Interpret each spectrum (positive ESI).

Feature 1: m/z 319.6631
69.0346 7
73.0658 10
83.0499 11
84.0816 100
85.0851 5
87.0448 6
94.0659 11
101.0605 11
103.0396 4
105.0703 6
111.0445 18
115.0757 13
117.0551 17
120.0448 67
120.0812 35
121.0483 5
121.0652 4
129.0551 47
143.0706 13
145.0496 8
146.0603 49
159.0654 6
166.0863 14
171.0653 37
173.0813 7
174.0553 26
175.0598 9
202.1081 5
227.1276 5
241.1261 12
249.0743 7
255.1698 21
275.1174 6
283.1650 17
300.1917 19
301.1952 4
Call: Small ions: 117.0551 C5H9O3+, 115.0757 C6H11O2+, 111.0445 C6H7O2+, 105.0703 C8H9+, 101.0605 C5H9O2+, 94.0659 C6H8N+, 87.0448 C4H7O2+, 84.0816 C5H10N+, 83.0499 C5H7O+. Eluted at 4.9 min.

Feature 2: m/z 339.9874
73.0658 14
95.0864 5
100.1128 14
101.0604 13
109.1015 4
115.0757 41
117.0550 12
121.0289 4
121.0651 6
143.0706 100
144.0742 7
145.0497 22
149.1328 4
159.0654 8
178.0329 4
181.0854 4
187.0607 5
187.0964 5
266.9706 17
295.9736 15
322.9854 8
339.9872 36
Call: Small ions: 121.0651 C8H9O+, 117.0550 C5H9O3+, 115.0757 C6H11O2+, 101.0604 C5H9O2+, 100.1128 C6H14N+, 73.0658 C4H9O+. Eluted at 4.9 min.

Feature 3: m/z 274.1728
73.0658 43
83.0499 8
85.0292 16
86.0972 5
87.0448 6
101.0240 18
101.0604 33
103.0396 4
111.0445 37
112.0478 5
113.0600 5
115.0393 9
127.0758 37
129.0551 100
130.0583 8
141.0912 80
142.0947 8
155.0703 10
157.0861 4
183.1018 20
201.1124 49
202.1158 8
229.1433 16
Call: Small ions: 86.0972 C5H12N+, 73.0658 C4H9O+. Eluted at 5.0 min.

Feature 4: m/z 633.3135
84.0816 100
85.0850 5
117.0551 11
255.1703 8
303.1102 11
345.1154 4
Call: Small ions: 117.0551 C5H9O3+, 84.0816 C5H10N+. Eluted at 5.0 min.

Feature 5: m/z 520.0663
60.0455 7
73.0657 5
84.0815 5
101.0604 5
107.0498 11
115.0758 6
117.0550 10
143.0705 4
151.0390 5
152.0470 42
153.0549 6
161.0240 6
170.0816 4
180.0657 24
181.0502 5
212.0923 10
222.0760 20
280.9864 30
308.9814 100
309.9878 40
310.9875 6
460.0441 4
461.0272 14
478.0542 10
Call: Small ions: 117.0550 C5H9O3+, 115.0758 C6H11O2+, 107.0498 C7H7O+, 73.0657 C4H9O+. Eluted at 5.0 min.

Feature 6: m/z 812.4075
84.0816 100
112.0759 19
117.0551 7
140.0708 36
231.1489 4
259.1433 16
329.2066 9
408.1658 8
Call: Small ions: 117.0551 C5H9O3+, 112.0759 C6H10NO+, 84.0816 C5H10N+. Eluted at 5.1 min.

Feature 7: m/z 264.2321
57.0346 15 C3H5O+
60.0455 100 C2H6NO+
69.0708 14 C5H9+
73.0658 46 C4H9O+
89.0242 10
91.0551 38 C7H7+
95.0863 44 C7H11+
101.0241 27
101.0604 76
107.0497 17 C7H7O+
107.0860 14 C8H11+
109.1017 41 C8H13+
115.0758 53
117.0552 37
120.0813 20 C8H10N+
121.0289 22
121.0651 16 C8H9O+
121.1017 30 C9H13+
123.1173 16 C9H15+
129.0550 47
131.0860 50 C10H11+
134.0970 13 C9H12N+
135.0809 20 C9H11O+
135.1174 18 C10H15+
141.0917 10
143.0707 79
145.0500 41
146.0272 11
149.1327 42 C11H17+
159.0655 23
164.0164 10
178.0324 78
187.0609 14
204.9828 16
205.1955 36 C15H25+
229.1070 46
Call: Tentative composition C17H30NO+. Estimated probability 0.59. Eluted at 5.1 min.

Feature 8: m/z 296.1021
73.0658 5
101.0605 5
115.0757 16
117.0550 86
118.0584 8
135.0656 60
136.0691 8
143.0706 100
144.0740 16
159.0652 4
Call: Small ions: 117.0550 C5H9O3+, 115.0757 C6H11O2+. Eluted at 5.1 min.

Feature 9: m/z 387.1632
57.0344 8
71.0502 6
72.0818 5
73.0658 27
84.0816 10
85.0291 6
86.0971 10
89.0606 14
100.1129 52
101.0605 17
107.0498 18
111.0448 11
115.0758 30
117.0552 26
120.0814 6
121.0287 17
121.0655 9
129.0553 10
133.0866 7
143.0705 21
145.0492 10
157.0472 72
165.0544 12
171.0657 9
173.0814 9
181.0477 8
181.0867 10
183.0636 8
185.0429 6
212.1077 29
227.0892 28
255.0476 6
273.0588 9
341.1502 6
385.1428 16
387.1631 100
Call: Small ions: 133.0866 C6H13O3+, 129.0553 C6H9O3+, 121.0655 C8H9O+, 120.0814 C8H10N+, 117.0552 C5H9O3+, 115.0758 C6H11O2+, 111.0448 C6H7O2+, 107.0498 C7H7O+, 101.0605 C5H9O2+, 100.1129 C6H14N+, 89.0606 C4H9O2+, 86.0971 C5H12N+, 85.0291 C4H5O2+, 84.0816 C5H10N+, 57.0344 C3H5O+. Eluted at 5.1 min.

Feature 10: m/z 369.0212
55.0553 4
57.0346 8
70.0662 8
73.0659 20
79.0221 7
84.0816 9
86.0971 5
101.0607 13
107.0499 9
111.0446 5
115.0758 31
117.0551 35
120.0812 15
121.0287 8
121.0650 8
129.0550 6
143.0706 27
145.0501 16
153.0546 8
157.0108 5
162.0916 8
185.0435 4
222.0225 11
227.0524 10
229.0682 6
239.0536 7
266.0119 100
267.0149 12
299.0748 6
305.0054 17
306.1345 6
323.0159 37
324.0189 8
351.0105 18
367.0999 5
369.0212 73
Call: Formula candidates: C14H13N2O6S2+ (score 0.29, explains 84%). Precursor loses CH2O2 to 323.0159, CH2O2 + H2O to 305.0054. Small ions: 129.0550 C6H9O3+, 120.0812 C8H10N+, 117.0551 C5H9O3+, 115.0758 C6H11O2+, 111.0446 C6H7O2+, 107.0499 C7H7O+, 101.0607 C5H9O2+, 86.0971 C5H12N+, 84.0816 C5H10N+. Eluted at 5.2 min.

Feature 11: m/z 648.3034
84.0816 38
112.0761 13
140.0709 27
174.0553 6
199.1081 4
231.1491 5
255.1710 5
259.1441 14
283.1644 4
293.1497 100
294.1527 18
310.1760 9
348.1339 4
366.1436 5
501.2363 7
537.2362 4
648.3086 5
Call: Small ions: 140.0709 C7H10NO2+, 112.0761 C6H10NO+, 84.0816 C5H10N+. Eluted at 5.2 min.

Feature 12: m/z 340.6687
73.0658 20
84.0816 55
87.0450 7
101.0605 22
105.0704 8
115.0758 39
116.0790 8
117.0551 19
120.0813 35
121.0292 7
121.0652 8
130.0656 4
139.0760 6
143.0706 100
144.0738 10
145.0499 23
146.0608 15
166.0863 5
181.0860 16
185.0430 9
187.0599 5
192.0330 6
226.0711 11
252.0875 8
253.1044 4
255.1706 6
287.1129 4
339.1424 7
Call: Small ions: 121.0652 C8H9O+, 120.0813 C8H10N+, 117.0551 C5H9O3+, 115.0758 C6H11O2+, 105.0704 C8H9+, 101.0605 C5H9O2+, 87.0450 C4H7O2+, 84.0816 C5H10N+. Eluted at 5.3 min.

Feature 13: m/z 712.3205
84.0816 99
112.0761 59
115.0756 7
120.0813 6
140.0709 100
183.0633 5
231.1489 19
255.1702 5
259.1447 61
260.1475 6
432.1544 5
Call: Small ions: 140.0709 C7H10NO2+, 120.0813 C8H10N+, 115.0756 C6H11O2+, 112.0761 C6H10NO+, 84.0816 C5H10N+. Eluted at 5.3 min.

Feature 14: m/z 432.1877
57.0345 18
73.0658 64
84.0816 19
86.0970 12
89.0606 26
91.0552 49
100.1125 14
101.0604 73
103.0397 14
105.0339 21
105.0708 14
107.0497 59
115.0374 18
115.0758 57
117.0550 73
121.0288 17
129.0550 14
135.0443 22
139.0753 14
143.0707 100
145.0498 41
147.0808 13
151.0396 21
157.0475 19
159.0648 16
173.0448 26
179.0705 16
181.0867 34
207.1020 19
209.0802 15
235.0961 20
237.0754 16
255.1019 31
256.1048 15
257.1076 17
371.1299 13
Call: Formula candidates: C19H30NO10+ (score 0.20, explains 86%). Small ions: 129.0550 C6H9O3+, 117.0550 C5H9O3+, 115.0758 C6H11O2+, 107.0497 C7H7O+, 105.0708 C8H9+, 103.0397 C4H7O3+, 101.0604 C5H9O2+, 100.1125 C6H14N+, 91.0552 C7H7+, 89.0606 C4H9O2+, 86.0970 C5H12N+, 84.0816 C5H10N+. Eluted at 5.3 min.

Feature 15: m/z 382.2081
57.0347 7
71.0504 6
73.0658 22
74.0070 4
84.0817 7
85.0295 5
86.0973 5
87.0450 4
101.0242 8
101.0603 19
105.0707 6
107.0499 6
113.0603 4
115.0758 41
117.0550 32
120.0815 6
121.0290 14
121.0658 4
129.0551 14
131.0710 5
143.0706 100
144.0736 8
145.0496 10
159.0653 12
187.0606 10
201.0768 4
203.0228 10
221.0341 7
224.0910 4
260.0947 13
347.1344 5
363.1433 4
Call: Formula candidates: C16H32NO9+ (score 0.29, explains 75%). Small ions: 131.0710 C6H11O3+, 129.0551 C6H9O3+, 120.0815 C8H10N+, 117.0550 C5H9O3+, 115.0758 C6H11O2+, 107.0499 C7H7O+, 105.0707 C8H9+, 101.0603 C5H9O2+, 101.0242 C4H5O3+, 84.0817 C5H10N+. Eluted at 5.3 min.

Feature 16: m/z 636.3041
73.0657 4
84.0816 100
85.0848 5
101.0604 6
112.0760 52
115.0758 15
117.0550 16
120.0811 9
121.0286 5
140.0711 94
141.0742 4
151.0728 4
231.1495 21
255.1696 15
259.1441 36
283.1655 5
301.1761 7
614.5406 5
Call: Small ions: 140.0711 C7H10NO2+, 120.0811 C8H10N+, 117.0550 C5H9O3+, 115.0758 C6H11O2+, 112.0760 C6H10NO+, 101.0604 C5H9O2+, 84.0816 C5H10N+. Eluted at 5.4 min.

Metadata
Source: Fusarium fujikuroi
Acquired on: Q Exactive
Sample: treatment: unconditioned medium control; medium: high-nitrogen ICI medium (60 mM NH4NO3); material: culture extract
Title: Fusarium
